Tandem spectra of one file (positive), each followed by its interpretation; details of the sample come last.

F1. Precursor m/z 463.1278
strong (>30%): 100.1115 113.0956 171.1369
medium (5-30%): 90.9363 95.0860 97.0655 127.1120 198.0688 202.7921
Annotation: Fragments with one fitting formula: 113.0956 C7H13O+, 100.1115 C6H14N+. Formula candidates: C16H23N4O12+ (50% of fragment height). Elutes at 17.6 min.

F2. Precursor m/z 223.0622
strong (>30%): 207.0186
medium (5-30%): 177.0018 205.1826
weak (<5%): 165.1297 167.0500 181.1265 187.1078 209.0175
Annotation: Likely siloxane background ion. A better scan would help confirm this. Elutes at 17.8 min.

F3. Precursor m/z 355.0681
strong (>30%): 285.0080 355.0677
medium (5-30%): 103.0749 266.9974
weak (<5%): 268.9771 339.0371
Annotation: Likely siloxane background ion. Elutes at 17.7 min.

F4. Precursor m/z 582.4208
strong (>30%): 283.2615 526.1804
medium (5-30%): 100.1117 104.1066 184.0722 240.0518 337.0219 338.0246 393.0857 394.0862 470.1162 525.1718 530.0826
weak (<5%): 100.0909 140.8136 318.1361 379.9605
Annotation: Fragments with one fitting formula: 104.1066 C5H14NO+, 100.1117 C6H14N+. Possible markers: 104.1066 (choline). Elutes at 21.1 min.

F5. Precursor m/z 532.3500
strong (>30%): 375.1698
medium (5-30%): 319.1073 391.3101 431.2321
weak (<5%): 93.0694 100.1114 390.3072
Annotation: Formula candidates: C33H46N3O3+ (93% of fragment height). Elutes at 16.8 min.

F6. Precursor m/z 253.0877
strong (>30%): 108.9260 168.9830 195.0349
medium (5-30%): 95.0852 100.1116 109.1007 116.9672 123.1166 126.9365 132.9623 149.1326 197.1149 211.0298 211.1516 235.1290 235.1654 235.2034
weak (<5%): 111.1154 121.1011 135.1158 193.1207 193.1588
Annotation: Fragments with one fitting formula: 123.1166 C9H15+, 109.1007 C8H13+, 95.0852 C7H11+. Elutes at 20.4 min.

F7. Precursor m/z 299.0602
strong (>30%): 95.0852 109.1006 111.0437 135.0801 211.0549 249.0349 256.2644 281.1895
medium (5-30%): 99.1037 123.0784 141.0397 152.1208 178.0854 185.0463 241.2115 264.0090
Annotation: Fragments with one fitting formula: 95.0852 C7H11+. Elutes at 17.9 min.

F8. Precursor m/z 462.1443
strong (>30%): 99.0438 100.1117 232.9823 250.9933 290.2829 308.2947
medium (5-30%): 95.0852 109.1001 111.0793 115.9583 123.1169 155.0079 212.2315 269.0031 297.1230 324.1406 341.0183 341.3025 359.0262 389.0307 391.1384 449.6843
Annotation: Fragments with one fitting formula: 123.1169 C9H15+, 109.1001 C8H13+, 100.1117 C6H14N+, 99.0438 C5H7O2+, 95.0852 C7H11+. Elutes at 17.1 min.

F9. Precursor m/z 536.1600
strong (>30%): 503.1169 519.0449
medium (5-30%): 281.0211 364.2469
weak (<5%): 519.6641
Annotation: Likely siloxane background ion. A better scan would help confirm this. Elutes at 19.0 min.

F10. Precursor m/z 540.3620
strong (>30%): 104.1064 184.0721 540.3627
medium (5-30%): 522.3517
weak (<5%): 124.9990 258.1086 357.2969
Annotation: Likely formula C26H54NO8P ([M+H]+, ion C26H55NO8P+). Class: Glycerophospholipids. Elutes at 17.2 min.
Peaks: m/z 104.1064 C5H14NO+; m/z 184.0721 C5H15NO4P+; m/z 522.3517 C26H53NO7P+ (loss of H2O); m/z 540.3627 C26H55NO8P+ precursor

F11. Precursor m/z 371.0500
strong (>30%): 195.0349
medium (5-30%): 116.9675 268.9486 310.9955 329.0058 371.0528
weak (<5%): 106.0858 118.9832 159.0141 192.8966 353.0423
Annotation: Likely metal adduct ion. A better scan would help confirm this. Elutes at 20.6 min.

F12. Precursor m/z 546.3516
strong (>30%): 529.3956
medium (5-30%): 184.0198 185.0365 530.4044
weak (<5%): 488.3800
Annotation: Ion formula C28H53NO7P+; adduct and structure open. A better scan would help confirm this. Some main peaks are unassigned, so the spectrum may be mixed. Elutes at 16.7 min.

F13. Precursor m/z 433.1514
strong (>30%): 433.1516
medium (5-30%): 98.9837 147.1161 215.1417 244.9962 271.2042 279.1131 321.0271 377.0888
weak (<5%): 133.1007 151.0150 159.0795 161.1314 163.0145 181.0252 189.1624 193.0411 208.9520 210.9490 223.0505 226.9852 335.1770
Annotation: Mass differences fit C4H8 to 377.0888. Fragments with one fitting formula: 161.1314 C12H17+, 147.1161 C11H15+. Formula candidates: C24H27NaO4P+ (94% of fragment height). Elutes at 19.8 min.

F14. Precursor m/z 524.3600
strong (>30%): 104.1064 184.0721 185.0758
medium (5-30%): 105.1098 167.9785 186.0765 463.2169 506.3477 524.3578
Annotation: Best ion formula, uncertain: C26H53NO7P+. The selected precursor is its M+2 isotope peak. Elutes at 17.1 min.

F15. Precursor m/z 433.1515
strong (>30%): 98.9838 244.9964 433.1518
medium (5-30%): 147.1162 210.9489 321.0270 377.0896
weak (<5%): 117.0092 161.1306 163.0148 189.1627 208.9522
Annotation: Mass differences fit C4H8 to 377.0896. Fragments with one fitting formula: 147.1162 C11H15+. Elutes at 18.8 min.

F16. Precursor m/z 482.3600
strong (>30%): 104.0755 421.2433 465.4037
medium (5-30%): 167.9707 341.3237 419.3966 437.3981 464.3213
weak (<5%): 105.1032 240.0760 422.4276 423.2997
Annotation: Ion formula C24H53NO6P+; adduct and structure open. A better scan would help confirm this. Some main peaks are unassigned, so the spectrum may be mixed. Elutes at 18.5 min.

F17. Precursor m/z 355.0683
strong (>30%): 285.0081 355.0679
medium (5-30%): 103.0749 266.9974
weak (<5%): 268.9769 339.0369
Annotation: Likely siloxane background ion. Elutes at 19.3 min.

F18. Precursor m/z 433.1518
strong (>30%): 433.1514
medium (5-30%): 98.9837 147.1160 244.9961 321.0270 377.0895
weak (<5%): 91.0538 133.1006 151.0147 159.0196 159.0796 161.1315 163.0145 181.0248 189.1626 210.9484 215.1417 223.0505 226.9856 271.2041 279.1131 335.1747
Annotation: Mass differences fit C4H8 to 377.0895. Fragments with one fitting formula: 161.1315 C12H17+, 147.1160 C11H15+. Elutes at 17.4 min.

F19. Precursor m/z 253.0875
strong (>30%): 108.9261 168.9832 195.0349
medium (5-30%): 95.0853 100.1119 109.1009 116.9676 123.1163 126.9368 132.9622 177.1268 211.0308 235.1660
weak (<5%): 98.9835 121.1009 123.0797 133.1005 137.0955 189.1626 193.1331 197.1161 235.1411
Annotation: Fragments with one fitting formula: 123.1163 C9H15+, 109.1009 C8H13+, 95.0853 C7H11+. Elutes at 21.5 min.

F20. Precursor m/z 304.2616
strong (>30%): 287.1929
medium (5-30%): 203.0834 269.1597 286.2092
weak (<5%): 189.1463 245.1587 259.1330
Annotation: Best ion formula, uncertain: C20H34NO+. Some main peaks are unassigned, so the spectrum may be mixed. Elutes at 18.1 min.

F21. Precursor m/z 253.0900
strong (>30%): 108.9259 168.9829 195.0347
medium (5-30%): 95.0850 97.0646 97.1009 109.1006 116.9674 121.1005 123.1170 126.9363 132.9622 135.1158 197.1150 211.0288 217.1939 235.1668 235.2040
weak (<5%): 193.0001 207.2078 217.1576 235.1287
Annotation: Fragments with one fitting formula: 135.1158 C10H15+, 123.1170 C9H15+, 121.1005 C9H13+, 109.1006 C8H13+, 97.1009 C7H13+, 97.0646 C6H9O+, 95.0850 C7H11+. Elutes at 17.4 min.

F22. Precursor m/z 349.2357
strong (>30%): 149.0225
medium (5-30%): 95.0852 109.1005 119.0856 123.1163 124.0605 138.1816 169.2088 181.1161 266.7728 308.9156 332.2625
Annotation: Likely formula C21H32O4 ([M+H]+, ion C21H33O4+). Elutes at 21.1 min.
Peaks: m/z 95.0852 C7H11+; m/z 109.1005 C8H13+; m/z 119.0856 C9H11+; m/z 123.1163 C9H15+; m/z 149.0225 C8H5O3+

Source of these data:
Species: Mus musculus
Instrument: LTQ Orbitrap Velos
Sample: material: lung; time: 2 days; method: lipidomics LC-MS/MS positive mode, LTQ Orbitrap Velos
Data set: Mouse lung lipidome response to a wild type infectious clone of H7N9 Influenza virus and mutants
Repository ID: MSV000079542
